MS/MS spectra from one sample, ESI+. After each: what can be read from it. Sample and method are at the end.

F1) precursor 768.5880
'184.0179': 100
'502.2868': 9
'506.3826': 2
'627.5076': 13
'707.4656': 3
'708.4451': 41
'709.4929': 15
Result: Tentative composition C44H83NO7P+. This scan alone may not settle the call. Some main peaks are unassigned, so the spectrum may be mixed. Eluted at 20.1 min.

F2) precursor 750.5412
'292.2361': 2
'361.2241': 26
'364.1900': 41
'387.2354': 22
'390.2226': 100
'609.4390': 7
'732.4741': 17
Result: Tentative composition C43H77NO7P+. This scan alone may not settle the call. Eluted at 20.2 min.

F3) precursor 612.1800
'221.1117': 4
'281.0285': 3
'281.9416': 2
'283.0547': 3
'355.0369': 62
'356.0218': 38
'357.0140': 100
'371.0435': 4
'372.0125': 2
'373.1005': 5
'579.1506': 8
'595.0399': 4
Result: Reads as siloxane background ion. This scan alone may not settle the call. Estimated probability 0.89. Eluted at 20.3 min.

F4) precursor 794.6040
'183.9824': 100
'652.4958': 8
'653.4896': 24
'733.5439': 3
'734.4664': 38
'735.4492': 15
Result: Tentative composition C46H85NO7P+. This scan alone may not settle the call. Some main peaks are unassigned, so the spectrum may be mixed. Eluted at 20.7 min.

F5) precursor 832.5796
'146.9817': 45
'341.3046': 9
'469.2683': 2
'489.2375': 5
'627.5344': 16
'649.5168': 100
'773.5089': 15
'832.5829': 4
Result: Tentatively the lipid PC 38:4 (C46H84NO8P, [M+Na]+). Estimated probability 0.50. Eluted at 20.7 min.
Annotated peaks: 146.9817: C2H5NaO4P+; 341.3046: C21H41O3+; 489.2375: C25H39NaO6P+; 627.5344: C41H71O4+; 773.5089: C43H75NaO8P+; 832.5829: C46H84NNaO8P+ precursor

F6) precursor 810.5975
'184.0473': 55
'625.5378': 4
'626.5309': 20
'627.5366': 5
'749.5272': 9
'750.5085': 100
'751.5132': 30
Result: Tentative composition C46H85NO8P+. This scan alone may not settle the call. Some main peaks are unassigned, so the spectrum may be mixed. Eluted at 20.8 min.

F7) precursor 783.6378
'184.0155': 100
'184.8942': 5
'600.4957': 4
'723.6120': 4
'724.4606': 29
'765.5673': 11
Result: Likely formula C45H87N2O6P ([M+H]+, ion C45H88N2O6P+). This scan alone may not settle the call. Estimated probability 0.75. Eluted at 20.9 min.
Annotated peaks: 184.0155: C7H7NO3P+

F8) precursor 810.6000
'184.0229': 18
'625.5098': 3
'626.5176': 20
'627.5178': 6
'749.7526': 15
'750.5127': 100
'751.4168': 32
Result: Tentative composition C46H85NO8P+. This scan alone may not settle the call. Eluted at 21.0 min.

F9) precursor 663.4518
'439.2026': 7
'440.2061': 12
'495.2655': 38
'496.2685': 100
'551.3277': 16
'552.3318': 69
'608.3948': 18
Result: Likely Tris(2,4-di-tert-butylphenyl)phosphate, CC(C)(C)c1ccc(OP(=O)(Oc2ccc(C(C)(C)C)cc2C(C)(C)C)Oc2ccc(C(C)(C)C)cc2C(C)(C)C)c(C(C)(C)C)c1 (C42H63O4P, [M+H]+). Eluted at 21.0 min.

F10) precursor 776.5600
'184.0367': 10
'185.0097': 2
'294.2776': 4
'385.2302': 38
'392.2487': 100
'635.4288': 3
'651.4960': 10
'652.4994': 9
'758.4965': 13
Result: Composition C45H79NO7P+; not identified further. Likely class: Glycerophospholipids. This scan alone may not settle the call. Estimated probability 0.95. Eluted at 21.4 min.
Annotated peaks: 184.0367: C4H11NO5P+

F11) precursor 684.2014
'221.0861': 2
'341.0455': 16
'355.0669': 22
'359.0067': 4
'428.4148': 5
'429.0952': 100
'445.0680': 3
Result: Reads as siloxane background ion. This scan alone may not settle the call. Estimated probability 0.93. Eluted at 21.5 min.

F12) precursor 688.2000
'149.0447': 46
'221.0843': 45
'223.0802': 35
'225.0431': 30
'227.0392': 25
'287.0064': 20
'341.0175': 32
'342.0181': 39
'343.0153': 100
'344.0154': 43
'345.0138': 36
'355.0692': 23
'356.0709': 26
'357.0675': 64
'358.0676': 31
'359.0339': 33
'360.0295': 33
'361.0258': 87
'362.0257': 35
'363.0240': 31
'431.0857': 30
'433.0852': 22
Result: By mass alone: 149.0447 C5H9O5+. Eluted at 21.5 min.

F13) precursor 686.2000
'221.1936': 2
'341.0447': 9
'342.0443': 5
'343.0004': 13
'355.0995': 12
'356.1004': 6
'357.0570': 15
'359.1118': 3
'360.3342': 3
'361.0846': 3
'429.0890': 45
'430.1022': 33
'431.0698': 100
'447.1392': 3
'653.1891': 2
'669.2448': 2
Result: Reads as siloxane background ion. This scan alone may not settle the call. Estimated probability 0.93. Eluted at 21.6 min.

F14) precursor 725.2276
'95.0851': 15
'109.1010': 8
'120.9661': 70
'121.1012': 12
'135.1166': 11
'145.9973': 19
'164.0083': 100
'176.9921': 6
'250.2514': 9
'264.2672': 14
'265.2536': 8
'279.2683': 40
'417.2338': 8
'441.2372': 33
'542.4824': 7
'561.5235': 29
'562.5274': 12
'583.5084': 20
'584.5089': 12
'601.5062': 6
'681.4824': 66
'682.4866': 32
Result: Tentative composition C33H41O18+. This scan alone may not settle the call. Some main peaks are unassigned, so the spectrum may be mixed. Eluted at 21.7 min.

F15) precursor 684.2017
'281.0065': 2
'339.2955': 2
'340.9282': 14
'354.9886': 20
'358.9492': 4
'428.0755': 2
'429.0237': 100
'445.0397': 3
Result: Reads as siloxane background ion. This scan alone may not settle the call. Estimated probability 0.93. Eluted at 21.8 min.

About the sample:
MS platform: LTQ Velos ETD
Method: LC-MS/MS lipidomics, positive mode
Run type: pooled QC
Project: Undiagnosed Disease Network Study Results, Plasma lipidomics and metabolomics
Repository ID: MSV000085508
